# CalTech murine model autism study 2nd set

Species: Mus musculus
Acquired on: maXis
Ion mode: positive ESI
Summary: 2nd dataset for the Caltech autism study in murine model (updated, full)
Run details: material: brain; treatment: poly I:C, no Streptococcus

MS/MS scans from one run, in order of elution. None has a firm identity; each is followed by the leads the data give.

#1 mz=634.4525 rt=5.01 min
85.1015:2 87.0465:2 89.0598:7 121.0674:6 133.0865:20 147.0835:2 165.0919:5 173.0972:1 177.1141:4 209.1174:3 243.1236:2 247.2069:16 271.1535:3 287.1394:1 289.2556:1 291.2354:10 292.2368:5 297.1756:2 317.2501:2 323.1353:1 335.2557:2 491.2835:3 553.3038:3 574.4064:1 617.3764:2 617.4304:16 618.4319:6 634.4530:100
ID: Tentatively Nonoxynol-9, CCCCCCCCCc1ccc(OCCOCCOCCOCCOCCOCCOCCOCCOCCO)cc1 (C33H60O10, [M+NH4]+).
Peaks: 85.1015: C6H13+ | 89.0598: C4H9O2+ | 133.0865: C6H13O3+ | 165.0919: C10H13O2+ | 173.0972: C12H13O+ | 177.1141: C8H17O4+ | 209.1174: C12H17O3+ | 243.1236: C12H19O5+ | 247.2069: C17H27O+ | 271.1535: C14H23O5+ | 289.2556: C20H33O+ | 317.2501: C21H33O2+ | 323.1353: C13H23O9+ | 491.2835: C24H43O10+ | 617.4304: C33H61O10+ loss of NH3 | 634.4530: C33H64NO10+ (precursor)
Chance of each structure for C33H60O10 [M+NH4]+: Nonoxynol-9, CCCCCCCCCc1ccc(OCCOCCOCCOCCOCCOCCOCCOCCOCCO)cc1, p=0.51 | CCC(C)CCC(CC)c1ccc(OCCOCCOCCOCCOCCOCCOCCOCCOCCO)cc1, p=0.07 | CCC(C)CC(C)(CC)c1ccc(OCCOCCOCCOCCOCCOCCOCCOCCOCCO)cc1, p=0.06 | CCCCCCC(C)(C)c1ccc(OCCOCCOCCOCCOCCOCCOCCOCCOCCO)cc1, p=0.05 | not listed, p=0.31

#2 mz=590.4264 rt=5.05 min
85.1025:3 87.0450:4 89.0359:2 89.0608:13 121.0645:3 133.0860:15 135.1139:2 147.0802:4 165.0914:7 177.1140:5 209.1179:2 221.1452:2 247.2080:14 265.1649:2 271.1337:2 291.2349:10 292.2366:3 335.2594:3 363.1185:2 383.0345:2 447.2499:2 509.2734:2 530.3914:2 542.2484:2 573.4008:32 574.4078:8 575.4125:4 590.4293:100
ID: [M+NH4]+ of C31H56O9; a weak lead is CCCCCCCCCc1ccc(OCCOCCOCCOCCOCCOCCOCCOCCO)cc1 or something close to it.
Peaks: 85.1025: C6H13+ | 87.0450: C4H7O2+ | 121.0645: C8H9O+ | 147.0802: C10H11O+ | 165.0914: C10H13O2+ | 209.1179: C12H17O3+ | 247.2080: C17H27O+ | 265.1649: C12H25O6+ | 271.1337: C17H19O3+ | 291.2349: C19H31O2+ | 573.4008: C31H57O9+ loss of NH3 | 590.4293: C31H60NO9+ (precursor)
Chance of each structure for C31H56O9 [M+NH4]+: CCCCCCC(C)(C)c1ccc(OCCOCCOCCOCCOCCOCCOCCOCCO)cc1, p=0.19 | CCCCCCCCCc1ccc(OCCOCCOCCOCCOCCOCCOCCOCCO)cc1, p=0.18 | not listed, p=0.63

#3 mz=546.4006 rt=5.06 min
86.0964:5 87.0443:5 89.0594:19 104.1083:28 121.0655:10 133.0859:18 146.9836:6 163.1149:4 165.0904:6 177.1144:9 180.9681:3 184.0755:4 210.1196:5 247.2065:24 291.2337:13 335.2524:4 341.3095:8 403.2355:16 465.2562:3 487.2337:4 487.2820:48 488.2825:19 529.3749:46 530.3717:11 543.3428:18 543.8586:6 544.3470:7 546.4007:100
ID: Composition C29H56NO8+; not identified further. A better scan would help confirm this.
Peaks: 87.0443: C4H7O2+ | 121.0655: C8H9O+ | 184.0755: C12H10NO+ | 247.2065: C17H27O+ | 291.2337: C19H31O2+ | 403.2355: C20H35O8+ | 529.3749: C29H53O8+ loss of NH3 | 530.3717: C28H52NO8+ loss of CH4 | 546.4007: C29H56NO8+ (precursor)

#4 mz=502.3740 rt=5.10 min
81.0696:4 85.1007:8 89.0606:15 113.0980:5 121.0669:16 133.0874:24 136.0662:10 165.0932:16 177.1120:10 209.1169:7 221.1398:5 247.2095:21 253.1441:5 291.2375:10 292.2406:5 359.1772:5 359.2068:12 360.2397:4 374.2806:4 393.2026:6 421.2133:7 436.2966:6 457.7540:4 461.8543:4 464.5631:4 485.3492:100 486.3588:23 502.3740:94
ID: Best ion formula, uncertain: C27H52NO7+.
Peaks: 81.0696: C6H9+ | 85.1007: C6H13+ | 209.1169: C12H17O3+ | 253.1441: C14H21O4+ | 359.2068: C18H31O7+ | 360.2397: C18H34NO6+ | 485.3492: C27H49O7+ loss of NH3 | 502.3740: C27H52NO7+ (precursor)
Chance of each structure for C27H48O7 [M+NH4]+: CCCCCCCCCc1ccc(OCCOCCOCCOCCOCCOCCO)cc1, p=0.38 | CCCCCCCCCc1ccccc1OCCOCCOCCOCCOCCOCCO, p=0.07 | not listed, p=0.55

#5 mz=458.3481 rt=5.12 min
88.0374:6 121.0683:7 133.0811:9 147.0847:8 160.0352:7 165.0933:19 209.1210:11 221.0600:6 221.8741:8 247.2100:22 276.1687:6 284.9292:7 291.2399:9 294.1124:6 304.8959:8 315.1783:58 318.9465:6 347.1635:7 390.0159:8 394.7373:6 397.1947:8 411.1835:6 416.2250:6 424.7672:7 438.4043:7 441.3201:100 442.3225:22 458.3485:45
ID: Composition C25H48NO6+; not identified further. A better scan would help confirm this.

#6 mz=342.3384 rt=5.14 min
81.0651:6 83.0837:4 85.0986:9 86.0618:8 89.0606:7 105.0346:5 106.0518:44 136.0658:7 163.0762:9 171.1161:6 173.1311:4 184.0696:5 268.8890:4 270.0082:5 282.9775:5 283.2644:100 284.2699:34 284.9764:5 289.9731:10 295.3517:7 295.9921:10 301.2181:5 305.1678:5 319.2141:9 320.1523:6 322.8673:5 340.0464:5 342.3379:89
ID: Best ion formula, uncertain: C21H44NO2+.
Peaks: 283.2644: C18H35O2+ loss of C3H9N | 342.3379: C21H44NO2+ (precursor)

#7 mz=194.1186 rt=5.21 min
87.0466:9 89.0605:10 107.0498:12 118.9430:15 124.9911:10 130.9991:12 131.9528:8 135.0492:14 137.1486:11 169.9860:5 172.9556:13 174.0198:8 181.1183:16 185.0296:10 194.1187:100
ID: Best ion formula, uncertain: C11H16NO2+. A better scan would help confirm this.

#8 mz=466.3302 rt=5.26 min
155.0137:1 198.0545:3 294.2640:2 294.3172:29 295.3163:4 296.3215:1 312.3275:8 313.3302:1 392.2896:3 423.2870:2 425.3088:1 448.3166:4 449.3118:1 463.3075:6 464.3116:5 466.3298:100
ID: A weak lead: LPE O-18:1, C23H48NO6P, [M+H]+. A better scan would help confirm this.
Peaks: 294.3172: C20H40N+ | 312.3275: C20H42NO+ | 423.2870: C21H44O6P+ loss of C2H5N | 466.3298: C23H49NO6P+ (precursor)

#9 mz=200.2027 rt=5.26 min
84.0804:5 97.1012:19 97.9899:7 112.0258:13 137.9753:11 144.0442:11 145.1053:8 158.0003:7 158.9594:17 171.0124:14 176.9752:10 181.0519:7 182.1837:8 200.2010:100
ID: Best ion formula, uncertain: C12H26NO+. A better scan would help confirm this.

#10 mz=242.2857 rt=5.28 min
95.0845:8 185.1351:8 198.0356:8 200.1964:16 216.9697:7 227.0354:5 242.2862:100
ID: Best ion formula, uncertain: C16H36N+. A better scan would help confirm this.

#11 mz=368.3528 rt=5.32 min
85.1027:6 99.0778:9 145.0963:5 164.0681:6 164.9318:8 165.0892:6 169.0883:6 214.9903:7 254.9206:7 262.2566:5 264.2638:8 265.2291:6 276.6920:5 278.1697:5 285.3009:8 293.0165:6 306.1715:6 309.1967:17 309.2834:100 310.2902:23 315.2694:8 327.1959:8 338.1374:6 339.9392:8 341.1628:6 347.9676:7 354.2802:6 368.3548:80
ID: Best ion formula, uncertain: C23H46NO2+. Much of the strong signal is not assigned to this ion.

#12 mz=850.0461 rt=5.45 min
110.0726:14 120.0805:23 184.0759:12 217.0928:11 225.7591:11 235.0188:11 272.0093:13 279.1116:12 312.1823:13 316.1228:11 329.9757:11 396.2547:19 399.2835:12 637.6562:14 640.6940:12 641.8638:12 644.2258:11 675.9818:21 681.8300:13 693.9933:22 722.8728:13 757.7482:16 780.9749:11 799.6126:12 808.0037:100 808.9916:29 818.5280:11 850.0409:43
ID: Mass differences fit C3H6 to 808.0037. No confident formula. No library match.

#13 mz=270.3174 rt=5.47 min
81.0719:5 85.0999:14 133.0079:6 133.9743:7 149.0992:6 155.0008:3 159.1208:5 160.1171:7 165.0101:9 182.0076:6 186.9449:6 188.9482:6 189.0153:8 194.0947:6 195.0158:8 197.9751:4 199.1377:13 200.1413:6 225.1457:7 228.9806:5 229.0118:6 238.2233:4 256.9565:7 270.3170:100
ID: Best ion formula, uncertain: C18H40N+.

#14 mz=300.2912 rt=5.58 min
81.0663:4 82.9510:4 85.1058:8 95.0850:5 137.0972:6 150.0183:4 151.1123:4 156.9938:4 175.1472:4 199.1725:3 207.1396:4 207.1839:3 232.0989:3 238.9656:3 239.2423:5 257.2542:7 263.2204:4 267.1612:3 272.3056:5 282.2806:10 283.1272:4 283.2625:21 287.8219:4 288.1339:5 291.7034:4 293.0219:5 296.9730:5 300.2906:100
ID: Likely Palmitoylethanolamide, CCCCCCCCCCCCCCCC(=O)NCCO or a close isomer (C18H37NO2, [M+H]+).

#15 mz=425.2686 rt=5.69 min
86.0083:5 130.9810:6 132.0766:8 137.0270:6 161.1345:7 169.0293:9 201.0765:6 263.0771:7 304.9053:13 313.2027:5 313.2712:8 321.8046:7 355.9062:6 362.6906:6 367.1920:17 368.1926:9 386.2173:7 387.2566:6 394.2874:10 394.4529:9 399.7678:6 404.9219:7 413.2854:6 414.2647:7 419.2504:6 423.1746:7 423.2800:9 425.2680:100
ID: Best ion formula, uncertain: C20H42O7P+. A better scan would help confirm this.

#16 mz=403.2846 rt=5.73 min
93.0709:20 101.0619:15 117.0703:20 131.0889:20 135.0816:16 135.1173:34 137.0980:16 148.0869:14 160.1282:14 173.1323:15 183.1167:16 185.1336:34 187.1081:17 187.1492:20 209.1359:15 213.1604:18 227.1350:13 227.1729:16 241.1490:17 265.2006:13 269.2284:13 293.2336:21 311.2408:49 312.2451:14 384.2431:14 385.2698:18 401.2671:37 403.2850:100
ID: Composition C25H39O4+; not identified further.

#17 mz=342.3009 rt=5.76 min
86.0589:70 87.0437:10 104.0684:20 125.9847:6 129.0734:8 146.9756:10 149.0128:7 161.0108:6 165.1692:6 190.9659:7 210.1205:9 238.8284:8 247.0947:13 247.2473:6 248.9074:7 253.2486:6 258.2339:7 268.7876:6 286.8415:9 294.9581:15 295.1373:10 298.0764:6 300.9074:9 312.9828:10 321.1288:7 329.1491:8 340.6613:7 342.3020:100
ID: Composition C20H40NO3+; not identified further.

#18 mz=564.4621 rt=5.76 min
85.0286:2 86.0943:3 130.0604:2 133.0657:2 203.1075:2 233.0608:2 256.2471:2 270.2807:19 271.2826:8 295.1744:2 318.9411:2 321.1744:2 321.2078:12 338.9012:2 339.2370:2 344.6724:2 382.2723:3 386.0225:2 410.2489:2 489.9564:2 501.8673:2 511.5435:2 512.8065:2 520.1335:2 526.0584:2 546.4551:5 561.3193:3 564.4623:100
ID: Mass differences fit H2O to 546.4551. Small ions: 85.0286 C4H5O2+. No confident formula. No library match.

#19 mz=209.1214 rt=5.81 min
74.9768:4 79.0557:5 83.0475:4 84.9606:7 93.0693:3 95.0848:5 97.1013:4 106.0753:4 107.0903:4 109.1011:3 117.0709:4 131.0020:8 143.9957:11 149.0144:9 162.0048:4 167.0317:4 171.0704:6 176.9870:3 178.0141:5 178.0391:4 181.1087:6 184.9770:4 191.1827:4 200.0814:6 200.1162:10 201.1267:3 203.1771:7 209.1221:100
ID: No confident formula. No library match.
